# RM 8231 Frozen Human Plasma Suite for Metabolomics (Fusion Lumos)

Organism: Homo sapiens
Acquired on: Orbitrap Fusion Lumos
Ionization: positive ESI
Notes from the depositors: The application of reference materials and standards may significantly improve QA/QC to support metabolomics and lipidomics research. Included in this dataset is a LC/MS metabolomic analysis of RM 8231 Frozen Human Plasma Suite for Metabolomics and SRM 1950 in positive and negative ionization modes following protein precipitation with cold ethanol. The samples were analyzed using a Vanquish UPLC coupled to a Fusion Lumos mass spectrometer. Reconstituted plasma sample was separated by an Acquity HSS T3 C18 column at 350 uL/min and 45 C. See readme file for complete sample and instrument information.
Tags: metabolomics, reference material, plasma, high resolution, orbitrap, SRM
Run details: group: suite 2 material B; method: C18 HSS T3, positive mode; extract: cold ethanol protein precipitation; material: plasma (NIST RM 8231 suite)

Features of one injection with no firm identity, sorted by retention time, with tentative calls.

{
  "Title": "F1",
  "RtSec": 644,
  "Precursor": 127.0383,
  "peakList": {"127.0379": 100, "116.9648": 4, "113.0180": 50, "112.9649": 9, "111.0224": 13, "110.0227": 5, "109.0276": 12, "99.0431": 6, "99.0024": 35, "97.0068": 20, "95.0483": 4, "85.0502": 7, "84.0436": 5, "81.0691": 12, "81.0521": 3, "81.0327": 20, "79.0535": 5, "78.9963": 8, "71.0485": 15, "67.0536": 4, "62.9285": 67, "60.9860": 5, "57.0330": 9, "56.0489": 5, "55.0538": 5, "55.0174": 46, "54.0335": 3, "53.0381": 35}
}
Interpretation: Ion formula probably C6H7O3+.

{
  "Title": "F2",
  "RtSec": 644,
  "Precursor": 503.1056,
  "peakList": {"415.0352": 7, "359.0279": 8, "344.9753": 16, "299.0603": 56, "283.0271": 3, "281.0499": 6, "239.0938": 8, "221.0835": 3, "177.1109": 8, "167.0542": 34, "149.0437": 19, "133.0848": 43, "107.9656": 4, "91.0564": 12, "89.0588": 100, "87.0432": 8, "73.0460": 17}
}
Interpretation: Likely metal adduct ion. Estimated probability 0.95.

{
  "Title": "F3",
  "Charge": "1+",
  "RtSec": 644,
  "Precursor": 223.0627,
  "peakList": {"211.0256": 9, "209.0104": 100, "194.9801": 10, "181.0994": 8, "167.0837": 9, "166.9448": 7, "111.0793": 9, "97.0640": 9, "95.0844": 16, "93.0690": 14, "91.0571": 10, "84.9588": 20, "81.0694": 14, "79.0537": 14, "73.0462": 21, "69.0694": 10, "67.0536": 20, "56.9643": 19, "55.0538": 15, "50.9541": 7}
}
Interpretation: Small ions: 111.0793 C7H11O+, 97.0640 C6H9O+, 95.0844 C7H11+, 93.0690 C7H9+, 81.0694 C6H9+, 79.0537 C6H7+, 69.0694 C5H9+, 67.0536 C5H7+, 55.0538 C4H7+. No confident formula. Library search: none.
